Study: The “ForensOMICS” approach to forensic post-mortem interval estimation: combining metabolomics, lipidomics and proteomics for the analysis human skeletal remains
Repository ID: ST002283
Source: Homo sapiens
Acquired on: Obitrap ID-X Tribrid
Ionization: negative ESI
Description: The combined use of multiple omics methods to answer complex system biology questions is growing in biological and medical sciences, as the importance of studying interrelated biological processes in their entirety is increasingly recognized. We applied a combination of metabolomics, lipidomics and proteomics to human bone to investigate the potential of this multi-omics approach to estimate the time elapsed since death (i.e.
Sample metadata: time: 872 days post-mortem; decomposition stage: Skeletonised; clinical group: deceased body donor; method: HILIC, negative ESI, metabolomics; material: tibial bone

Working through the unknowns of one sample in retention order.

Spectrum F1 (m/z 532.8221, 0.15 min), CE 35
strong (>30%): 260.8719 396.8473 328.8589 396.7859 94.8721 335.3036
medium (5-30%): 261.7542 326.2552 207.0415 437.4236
Likely inorganic or metal-containing ion. A better scan would help confirm this.

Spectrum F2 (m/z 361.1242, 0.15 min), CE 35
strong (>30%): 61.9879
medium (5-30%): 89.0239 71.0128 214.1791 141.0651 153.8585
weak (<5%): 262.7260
Candidate ion formulas, none certain: C14H21N2O9- (score 0.68, explains 52%). If C14H21N2O9-: fragment formulas: 89.0239 C3H5O3-, 71.0128 C3H3O2-.

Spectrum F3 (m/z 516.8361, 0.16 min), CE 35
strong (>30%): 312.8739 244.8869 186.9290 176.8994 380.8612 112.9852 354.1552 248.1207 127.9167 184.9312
Likely inorganic or metal-containing ion. The spectrum may be mixed.

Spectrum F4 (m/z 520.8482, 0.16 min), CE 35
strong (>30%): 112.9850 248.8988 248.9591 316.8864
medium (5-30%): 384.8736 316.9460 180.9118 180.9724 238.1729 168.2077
Likely inorganic or metal-containing ion. The spectrum may be mixed.

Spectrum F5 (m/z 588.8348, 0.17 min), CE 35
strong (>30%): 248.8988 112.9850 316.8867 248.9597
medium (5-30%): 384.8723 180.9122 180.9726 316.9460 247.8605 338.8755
Likely inorganic or metal-containing ion. The spectrum may be mixed.

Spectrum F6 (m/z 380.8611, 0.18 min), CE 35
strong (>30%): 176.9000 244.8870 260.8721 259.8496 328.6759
Likely inorganic or metal-containing ion. The spectrum may be mixed.

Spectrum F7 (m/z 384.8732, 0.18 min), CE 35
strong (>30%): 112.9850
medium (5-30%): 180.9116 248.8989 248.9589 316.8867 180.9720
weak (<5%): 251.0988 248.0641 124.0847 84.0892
Likely inorganic or metal-containing ion. The spectrum may be mixed.

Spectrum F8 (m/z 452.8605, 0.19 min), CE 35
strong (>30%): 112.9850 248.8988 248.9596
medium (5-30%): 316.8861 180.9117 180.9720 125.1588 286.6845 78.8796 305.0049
Likely inorganic or metal-containing ion. The spectrum may be mixed.

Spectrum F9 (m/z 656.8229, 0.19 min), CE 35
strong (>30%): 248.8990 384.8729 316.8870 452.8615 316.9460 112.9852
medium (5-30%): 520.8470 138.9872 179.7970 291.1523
Likely inorganic or metal-containing ion.

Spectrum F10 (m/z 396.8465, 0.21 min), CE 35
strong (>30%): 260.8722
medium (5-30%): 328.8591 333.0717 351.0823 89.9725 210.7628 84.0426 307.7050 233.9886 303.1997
Likely inorganic or metal-containing ion.

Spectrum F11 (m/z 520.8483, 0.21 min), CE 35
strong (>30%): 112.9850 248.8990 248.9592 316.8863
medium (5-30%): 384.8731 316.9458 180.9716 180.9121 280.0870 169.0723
Likely inorganic or metal-containing ion. The spectrum may be mixed.

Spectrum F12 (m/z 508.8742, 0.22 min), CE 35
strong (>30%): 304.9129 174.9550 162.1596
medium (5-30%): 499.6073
Likely inorganic or metal-containing ion. The spectrum may be mixed.

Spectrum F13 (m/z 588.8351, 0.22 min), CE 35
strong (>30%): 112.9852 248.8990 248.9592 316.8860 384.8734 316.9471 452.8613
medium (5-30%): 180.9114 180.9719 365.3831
Likely inorganic or metal-containing ion. The spectrum may be mixed.

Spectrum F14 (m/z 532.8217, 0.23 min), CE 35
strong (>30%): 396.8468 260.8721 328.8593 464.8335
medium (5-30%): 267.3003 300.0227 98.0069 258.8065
Likely inorganic or metal-containing ion. A better scan would help confirm this.

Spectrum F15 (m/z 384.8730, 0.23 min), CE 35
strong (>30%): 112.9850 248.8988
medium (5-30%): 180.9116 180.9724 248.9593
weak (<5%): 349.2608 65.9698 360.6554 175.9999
Likely inorganic or metal-containing ion. The spectrum may be mixed.

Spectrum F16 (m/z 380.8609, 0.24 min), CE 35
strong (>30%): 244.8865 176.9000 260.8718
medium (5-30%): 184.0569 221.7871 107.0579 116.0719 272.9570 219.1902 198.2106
Likely inorganic or metal-containing ion. A better scan would help confirm this.

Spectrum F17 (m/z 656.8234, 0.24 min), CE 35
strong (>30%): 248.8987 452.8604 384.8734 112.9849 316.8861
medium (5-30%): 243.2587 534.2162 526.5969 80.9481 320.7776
Likely inorganic or metal-containing ion. The spectrum may be mixed.

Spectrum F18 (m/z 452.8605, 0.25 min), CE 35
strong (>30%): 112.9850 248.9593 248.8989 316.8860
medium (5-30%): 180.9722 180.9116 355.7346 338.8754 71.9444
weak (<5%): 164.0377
Likely inorganic or metal-containing ion. The spectrum may be mixed.

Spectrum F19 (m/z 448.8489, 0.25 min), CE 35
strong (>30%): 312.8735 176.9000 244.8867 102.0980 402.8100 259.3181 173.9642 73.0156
Likely inorganic or metal-containing ion. The spectrum may be mixed.

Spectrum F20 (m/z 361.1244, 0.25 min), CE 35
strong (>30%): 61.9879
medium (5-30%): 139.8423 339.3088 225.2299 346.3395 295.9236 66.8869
Candidate ion formulas, none certain: C14H21N2O9- (score 0.15, explains 40%).

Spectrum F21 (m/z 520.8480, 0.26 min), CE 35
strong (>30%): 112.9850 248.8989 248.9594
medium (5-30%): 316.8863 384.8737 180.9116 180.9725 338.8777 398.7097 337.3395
Likely inorganic or metal-containing ion. The spectrum may be mixed.

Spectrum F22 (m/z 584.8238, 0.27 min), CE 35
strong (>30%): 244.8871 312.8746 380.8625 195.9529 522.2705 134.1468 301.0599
Likely inorganic or metal-containing ion.

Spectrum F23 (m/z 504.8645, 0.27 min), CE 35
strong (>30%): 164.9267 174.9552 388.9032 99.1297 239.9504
Likely inorganic or metal-containing ion.

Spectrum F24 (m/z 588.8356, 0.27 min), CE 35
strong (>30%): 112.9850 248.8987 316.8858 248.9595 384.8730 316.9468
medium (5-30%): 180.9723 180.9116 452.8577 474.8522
Likely inorganic or metal-containing ion. The spectrum may be mixed.

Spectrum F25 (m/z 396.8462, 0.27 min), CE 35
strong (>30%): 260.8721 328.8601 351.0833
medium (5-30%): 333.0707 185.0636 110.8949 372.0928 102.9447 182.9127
Likely inorganic or metal-containing ion.

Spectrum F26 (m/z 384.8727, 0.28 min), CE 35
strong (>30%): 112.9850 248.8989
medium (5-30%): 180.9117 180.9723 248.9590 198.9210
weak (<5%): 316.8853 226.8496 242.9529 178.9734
Likely inorganic or metal-containing ion. The spectrum may be mixed.

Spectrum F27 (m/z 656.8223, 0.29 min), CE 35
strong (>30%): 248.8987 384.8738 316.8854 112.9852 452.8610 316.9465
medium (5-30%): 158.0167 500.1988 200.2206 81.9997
Likely inorganic or metal-containing ion. The spectrum may be mixed.

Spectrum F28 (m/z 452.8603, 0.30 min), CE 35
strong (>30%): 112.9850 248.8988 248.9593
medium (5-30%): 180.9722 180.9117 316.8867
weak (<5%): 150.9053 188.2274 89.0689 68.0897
Likely inorganic or metal-containing ion. The spectrum may be mixed.

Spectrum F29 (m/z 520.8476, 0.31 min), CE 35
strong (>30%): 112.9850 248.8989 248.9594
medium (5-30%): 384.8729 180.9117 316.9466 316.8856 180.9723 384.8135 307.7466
Likely inorganic or metal-containing ion. The spectrum may be mixed.

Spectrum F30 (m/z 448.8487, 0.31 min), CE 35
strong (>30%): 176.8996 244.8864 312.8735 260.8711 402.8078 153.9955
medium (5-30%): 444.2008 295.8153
Likely inorganic or metal-containing ion. The spectrum may be mixed.
